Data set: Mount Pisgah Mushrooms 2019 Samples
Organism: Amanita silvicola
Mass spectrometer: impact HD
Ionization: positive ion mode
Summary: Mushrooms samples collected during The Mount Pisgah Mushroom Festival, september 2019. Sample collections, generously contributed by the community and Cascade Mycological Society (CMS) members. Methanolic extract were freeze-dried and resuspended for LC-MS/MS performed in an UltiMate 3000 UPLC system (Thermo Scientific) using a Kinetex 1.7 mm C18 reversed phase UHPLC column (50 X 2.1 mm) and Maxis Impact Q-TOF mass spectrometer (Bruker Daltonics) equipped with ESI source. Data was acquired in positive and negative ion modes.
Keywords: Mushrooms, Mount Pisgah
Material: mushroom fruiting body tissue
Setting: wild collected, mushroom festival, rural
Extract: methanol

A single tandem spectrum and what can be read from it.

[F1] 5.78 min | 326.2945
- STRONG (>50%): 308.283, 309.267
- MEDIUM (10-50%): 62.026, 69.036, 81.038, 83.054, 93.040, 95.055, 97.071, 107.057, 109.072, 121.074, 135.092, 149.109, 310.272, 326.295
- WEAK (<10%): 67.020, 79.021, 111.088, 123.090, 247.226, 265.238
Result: Mass differences fit NH3 to 309.267, H2O to 308.283.
